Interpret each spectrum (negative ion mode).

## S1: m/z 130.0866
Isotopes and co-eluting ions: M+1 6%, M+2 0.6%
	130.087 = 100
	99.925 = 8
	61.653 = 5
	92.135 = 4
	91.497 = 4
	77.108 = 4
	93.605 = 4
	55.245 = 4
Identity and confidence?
Best ion formula, uncertain: C6H12NO2-. A better scan would help confirm this. RT = 192 s Energy setting: 57.

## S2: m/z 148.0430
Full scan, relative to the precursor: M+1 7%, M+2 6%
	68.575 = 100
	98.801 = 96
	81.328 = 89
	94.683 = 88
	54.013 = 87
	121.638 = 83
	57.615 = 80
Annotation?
Best ion formula, uncertain: C5H8NO4-. What was isolated is the M+2 isotope of that ion. RT = 193 s Energy setting: 57.

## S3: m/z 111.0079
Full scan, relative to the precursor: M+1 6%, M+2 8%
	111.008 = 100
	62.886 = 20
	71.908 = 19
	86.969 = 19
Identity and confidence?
Best ion formula, uncertain: C5H3O3-. RT = 193 s Energy setting: 57.

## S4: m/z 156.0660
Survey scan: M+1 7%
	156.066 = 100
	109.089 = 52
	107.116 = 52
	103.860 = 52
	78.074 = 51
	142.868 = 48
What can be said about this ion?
Best ion formula, uncertain: C7H10NO3-. Some main peaks are unassigned, so the spectrum may be mixed. RT = 193 s Energy setting: 57.

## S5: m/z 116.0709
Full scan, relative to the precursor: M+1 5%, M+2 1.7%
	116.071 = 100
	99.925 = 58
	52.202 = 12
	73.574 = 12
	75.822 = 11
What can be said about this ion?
The ion is C5H10NO2-. A better scan would help confirm this. RT = 193 s Energy setting: 57.

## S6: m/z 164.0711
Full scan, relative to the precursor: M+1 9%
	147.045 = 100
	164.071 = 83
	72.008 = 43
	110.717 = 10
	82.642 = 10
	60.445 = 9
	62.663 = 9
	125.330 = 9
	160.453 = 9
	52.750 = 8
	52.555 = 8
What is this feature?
[M-H]- of C9H11NO2: Phenylalanine, NC(Cc1ccccc1)C(=O)O. Class: Carboxylic acids and derivatives. (p = 0.97). RT = 193 s Energy setting: 57.
Peak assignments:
  m/z 164.071 precursor
  m/z 147.045 C9H7O2- loss of NH3
  m/z 72.008 C2H2NO2- loss of C7H8
Structure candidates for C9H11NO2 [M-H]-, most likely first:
  Phenylalanine, NC(Cc1ccccc1)C(=O)O: 97%
  none of these: 3%

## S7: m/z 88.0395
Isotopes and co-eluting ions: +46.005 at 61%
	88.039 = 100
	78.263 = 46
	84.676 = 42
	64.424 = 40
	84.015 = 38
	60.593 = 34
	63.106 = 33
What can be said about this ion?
Best ion formula, uncertain: C3H6NO2-. May be an in-source fragment. Some main peaks are unassigned, so the spectrum may be mixed. RT = 194 s Energy setting: 57.

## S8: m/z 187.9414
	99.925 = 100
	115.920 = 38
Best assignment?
Likely inorganic or metal-containing ion. (p = 0.80). RT = 194 s Energy setting: 57.

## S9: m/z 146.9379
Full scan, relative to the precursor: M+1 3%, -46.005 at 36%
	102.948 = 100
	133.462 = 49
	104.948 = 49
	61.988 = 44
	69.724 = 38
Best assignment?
Likely inorganic or metal-containing ion. A better scan would help confirm this. (p = 0.78). RT = 195 s Energy setting: 57.

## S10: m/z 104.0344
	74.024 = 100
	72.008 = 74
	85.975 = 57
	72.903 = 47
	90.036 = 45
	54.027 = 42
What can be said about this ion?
The ion is C3H6NO3-. A better scan would help confirm this. Some main peaks are unassigned, so the spectrum may be mixed. RT = 196 s Energy setting: 57.

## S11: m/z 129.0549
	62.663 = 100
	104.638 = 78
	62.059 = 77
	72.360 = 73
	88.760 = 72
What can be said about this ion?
Best ion formula, uncertain: C6H9O3-. A better scan would help confirm this. Some main peaks are unassigned, so the spectrum may be mixed. The spectrum may be mixed. RT = 197 s Energy setting: 57.

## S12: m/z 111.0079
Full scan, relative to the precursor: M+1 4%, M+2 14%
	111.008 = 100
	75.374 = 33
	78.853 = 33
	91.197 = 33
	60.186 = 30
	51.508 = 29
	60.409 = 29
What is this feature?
The ion is C5H3O3-. A better scan would help confirm this. Some main peaks are unassigned, so the spectrum may be mixed. RT = 197 s Energy setting: 57.

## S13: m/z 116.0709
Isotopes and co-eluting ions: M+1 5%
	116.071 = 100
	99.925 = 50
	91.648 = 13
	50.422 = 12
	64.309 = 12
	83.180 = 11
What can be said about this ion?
The ion is C5H10NO2-. A better scan would help confirm this. RT = 198 s Energy setting: 57.

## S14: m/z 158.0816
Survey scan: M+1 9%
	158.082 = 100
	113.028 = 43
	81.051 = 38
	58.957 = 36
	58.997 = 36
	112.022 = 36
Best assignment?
Best ion formula, uncertain: C7H12NO3-. A better scan would help confirm this. Some main peaks are unassigned, so the spectrum may be mixed. RT = 198 s Energy setting: 57.

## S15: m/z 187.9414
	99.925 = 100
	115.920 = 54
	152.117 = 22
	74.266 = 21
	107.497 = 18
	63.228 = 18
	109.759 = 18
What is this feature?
Likely inorganic or metal-containing ion. A better scan would help confirm this. (p = 0.78). RT = 198 s Energy setting: 57.

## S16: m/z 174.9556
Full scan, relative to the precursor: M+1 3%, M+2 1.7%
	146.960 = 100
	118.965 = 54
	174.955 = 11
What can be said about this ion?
Likely inorganic or metal-containing ion. A better scan would help confirm this. (p = 0.78). RT = 198 s Energy setting: 57.

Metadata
MS platform: Thermo Q Exactive HF hybrid Orbitrap
Run details: run type: medium control; dose: 20 µM; treatment: Piroxicam; material: bacterial growth medium; medium: Brain Heart Infusion
Study: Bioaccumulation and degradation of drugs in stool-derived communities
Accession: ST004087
